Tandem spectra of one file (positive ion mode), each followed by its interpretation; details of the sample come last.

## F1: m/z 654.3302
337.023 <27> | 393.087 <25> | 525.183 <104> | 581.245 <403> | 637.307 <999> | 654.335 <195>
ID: Tentatively CC(C)(C)c1ccc(OP2(=O)OCC3(CO2)COP(=O)(Oc2ccc(C(C)(C)C)cc2C(C)(C)C)OC3)c(C(C)(C)C)c1 (C33H50O8P2, [M+NH4]+). Retention time: 2.7 min.
Fragment ions: m/z 525.183 C25H35O8P2+; m/z 581.245 C29H43O8P2+ (loss of C4H11N); m/z 637.307 C33H51O8P2+ (loss of NH3); m/z 654.335 C33H54NO8P2+ precursor
Chance of each structure for C33H50O8P2 [M+NH4]+: 0.63 CC(C)(C)c1ccc(OP2(=O)OCC3(CO2)COP(=O)(Oc2ccc(C(C)(C)C)cc2C(C)(C)C)OC3)c(C(C)(C)C)c1; 0.37 none of these

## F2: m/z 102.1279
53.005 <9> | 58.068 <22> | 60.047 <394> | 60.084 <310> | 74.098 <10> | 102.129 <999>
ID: Tentative composition C6H16N+. Retention time: 2.7 min.

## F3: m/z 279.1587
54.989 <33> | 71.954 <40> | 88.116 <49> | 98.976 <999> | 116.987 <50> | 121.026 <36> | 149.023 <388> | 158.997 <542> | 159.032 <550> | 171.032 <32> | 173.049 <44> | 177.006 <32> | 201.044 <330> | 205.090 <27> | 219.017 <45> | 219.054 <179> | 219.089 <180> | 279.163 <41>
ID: Probably not a sample metabolite as such: calcium adduct ion, CaC10H27N2O4+. Retention time: 2.7 min.

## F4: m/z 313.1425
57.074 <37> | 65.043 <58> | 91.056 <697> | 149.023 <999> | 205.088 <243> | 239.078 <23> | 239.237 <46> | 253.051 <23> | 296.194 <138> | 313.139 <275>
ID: Ion formula C19H21O4+; adduct and structure open. A better scan would help confirm this. Retention time: 2.7 min.

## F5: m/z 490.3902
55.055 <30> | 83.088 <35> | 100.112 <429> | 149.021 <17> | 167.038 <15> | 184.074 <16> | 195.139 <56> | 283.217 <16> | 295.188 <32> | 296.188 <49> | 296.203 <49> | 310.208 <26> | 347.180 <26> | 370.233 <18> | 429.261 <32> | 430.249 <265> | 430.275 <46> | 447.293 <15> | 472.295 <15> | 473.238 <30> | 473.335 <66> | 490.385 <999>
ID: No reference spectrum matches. No formula scored well. By mass alone: 100.112 C6H14N+, 55.055 C4H7+. Retention time: 2.7 min.

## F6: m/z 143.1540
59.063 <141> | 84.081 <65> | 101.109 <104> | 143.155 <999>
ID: Ion C8H19N2+, likely [M+H]+ of C8H18N2; structure open. Retention time: 2.8 min.

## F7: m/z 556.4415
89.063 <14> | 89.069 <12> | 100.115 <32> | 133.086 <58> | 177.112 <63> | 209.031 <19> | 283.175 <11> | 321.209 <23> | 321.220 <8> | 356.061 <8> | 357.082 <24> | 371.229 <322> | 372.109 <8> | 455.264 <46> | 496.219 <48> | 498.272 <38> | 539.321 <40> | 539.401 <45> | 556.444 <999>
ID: [M+NH4]+ of C28H58O9; a weak lead is Octaethylene glycol monododecyl ether, CCCCCCCCCCCCOCCOCCOCCOCCOCCOCCOCCOCCO or something close to it. Retention time: 2.8 min.
Fragment ions: m/z 133.086 C6H13O3+; m/z 177.112 C8H17O4+; m/z 371.229 C16H35O9+; m/z 556.444 C28H62NO9+ precursor
Chance of each structure for C28H58O9 [M+NH4]+: 0.52 Octaethylene glycol monododecyl ether, CCCCCCCCCCCCOCCOCCOCCOCCOCCOCCOCCOCCO; 0.03 CCCCCCOCCOCCOCCOCCOCCOCCOCCOCCOCCCCCC; 0.45 none of these

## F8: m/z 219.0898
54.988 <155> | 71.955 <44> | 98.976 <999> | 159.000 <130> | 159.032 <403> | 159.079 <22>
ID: Likely metal adduct ion. Retention time: 2.8 min.

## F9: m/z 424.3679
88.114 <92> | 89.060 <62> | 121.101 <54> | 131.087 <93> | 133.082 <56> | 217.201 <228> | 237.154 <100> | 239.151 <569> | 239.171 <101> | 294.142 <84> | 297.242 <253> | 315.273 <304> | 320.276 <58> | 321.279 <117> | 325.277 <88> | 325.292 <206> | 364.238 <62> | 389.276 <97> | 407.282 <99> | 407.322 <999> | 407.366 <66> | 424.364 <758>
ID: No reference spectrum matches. No formula scored well. By mass alone: 131.087 C10H11+, 121.101 C9H13+, 89.060 C4H9O2+. Retention time: 2.8 min.

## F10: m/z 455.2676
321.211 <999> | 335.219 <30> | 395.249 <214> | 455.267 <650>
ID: Tentative composition C28H36N2NaO2+. This ion alone may not settle the call. Retention time: 2.8 min.
Fragment ions: m/z 321.211 C22H27NO+•; m/z 455.267 C28H36N2NaO2+ precursor

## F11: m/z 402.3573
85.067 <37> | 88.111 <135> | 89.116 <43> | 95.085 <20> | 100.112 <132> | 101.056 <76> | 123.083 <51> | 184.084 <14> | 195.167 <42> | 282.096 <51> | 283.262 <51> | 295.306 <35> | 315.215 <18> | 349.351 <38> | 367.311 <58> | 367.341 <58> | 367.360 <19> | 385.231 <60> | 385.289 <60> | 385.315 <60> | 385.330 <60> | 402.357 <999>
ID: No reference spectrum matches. No formula scored well. Mass differences fit NH3 to 385.330. By mass alone: 100.112 C6H14N+, 95.085 C7H11+. Retention time: 2.9 min.

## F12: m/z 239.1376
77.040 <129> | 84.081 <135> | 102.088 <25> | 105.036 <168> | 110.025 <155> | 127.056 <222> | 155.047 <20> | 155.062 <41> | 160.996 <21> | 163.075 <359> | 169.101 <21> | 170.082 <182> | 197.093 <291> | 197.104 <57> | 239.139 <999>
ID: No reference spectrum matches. No formula scored well. By mass alone: 84.081 C5H10N+. Often a marker: 84.081 (lysine or pipecolate immonium); isomers are possible. Retention time: 2.9 min.

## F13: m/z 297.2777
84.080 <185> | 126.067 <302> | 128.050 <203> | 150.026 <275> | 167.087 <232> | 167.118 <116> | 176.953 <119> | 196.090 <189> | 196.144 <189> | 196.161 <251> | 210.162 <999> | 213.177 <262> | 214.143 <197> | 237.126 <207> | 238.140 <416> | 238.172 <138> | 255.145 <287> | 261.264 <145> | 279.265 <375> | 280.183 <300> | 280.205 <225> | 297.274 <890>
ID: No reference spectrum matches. No formula scored well. By mass alone: 84.080 C5H10N+. Often a marker: 84.080 (lysine or pipecolate immonium); isomers are possible. Retention time: 2.9 min.

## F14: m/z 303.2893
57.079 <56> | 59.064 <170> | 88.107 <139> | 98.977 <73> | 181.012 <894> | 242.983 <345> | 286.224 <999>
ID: Tentative composition C18H39O3+. This ion alone may not settle the call. Some main peaks are unassigned, so the spectrum may be mixed. Retention time: 2.9 min.

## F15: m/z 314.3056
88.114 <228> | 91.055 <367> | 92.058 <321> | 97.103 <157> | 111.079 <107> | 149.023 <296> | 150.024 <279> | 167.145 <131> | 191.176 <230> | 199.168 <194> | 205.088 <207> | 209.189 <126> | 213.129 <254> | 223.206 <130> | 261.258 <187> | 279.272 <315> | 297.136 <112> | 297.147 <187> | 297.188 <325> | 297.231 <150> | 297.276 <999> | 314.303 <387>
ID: Tentative composition C19H40NO2+. Retention time: 2.9 min.

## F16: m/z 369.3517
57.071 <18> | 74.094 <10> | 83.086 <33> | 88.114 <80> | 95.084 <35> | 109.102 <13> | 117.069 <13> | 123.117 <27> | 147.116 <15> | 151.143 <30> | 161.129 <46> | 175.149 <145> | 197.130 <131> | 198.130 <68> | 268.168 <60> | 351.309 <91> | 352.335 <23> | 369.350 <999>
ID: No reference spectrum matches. No formula scored well. By mass alone: 123.117 C9H15+, 109.102 C8H13+, 83.086 C6H11+. Retention time: 2.9 min.

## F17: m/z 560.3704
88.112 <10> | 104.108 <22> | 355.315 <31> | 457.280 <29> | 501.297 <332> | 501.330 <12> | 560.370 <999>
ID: Ion C27H56NNaO7P+, likely [M+Na]+ of C27H56NO7P; structure open. Retention time: 2.9 min.
Fragment ions: m/z 104.108 C5H14NO+; m/z 501.297 C24H47NaO7P+ (loss of C3H9N); m/z 560.370 C27H56NNaO7P+ precursor

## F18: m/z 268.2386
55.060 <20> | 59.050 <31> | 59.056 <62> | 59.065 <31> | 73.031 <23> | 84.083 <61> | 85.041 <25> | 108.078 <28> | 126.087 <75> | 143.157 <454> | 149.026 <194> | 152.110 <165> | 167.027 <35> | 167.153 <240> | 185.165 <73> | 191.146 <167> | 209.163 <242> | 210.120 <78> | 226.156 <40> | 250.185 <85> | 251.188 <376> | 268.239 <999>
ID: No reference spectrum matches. No formula scored well. By mass alone: 85.041 C3H5N2O+, 59.050 C3H7O+. Retention time: 2.9 min.

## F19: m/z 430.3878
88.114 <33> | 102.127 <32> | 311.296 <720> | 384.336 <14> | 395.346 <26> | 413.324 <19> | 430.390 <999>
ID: Tentative composition C25H52NO4+. A better scan would help confirm this. Retention time: 2.9 min.
Fragment ions: m/z 102.127 C6H16N+; m/z 311.296 C20H39O2+; m/z 430.390 C25H52NO4+ precursor

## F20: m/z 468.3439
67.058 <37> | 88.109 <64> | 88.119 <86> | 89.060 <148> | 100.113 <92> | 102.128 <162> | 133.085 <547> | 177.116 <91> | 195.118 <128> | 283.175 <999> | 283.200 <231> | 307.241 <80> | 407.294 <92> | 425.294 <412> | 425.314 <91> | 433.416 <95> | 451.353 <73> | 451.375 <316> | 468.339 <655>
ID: Ion formula C23H51NO6P+; adduct and structure open. A better scan would help confirm this. Retention time: 2.9 min.

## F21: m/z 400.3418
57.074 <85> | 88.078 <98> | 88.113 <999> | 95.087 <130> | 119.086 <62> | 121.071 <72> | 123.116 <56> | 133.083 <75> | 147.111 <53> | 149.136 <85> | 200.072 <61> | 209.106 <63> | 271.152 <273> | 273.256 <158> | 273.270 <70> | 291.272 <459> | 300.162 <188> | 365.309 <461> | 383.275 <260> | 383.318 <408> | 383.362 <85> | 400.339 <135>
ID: Ion formula C23H46NO4+; adduct and structure open. Retention time: 3.0 min.

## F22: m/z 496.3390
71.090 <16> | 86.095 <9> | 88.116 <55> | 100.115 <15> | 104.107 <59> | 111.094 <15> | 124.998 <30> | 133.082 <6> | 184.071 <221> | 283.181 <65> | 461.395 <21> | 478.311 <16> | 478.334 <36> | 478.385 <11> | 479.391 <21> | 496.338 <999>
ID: Ion formula C24H51NO7P+; adduct and structure open. A better scan would help confirm this. Retention time: 3.0 min.

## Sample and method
Species: Mus musculus
Genotype: db/db
Material: plasma
Enos background: +/+
Health: diabetic
Project: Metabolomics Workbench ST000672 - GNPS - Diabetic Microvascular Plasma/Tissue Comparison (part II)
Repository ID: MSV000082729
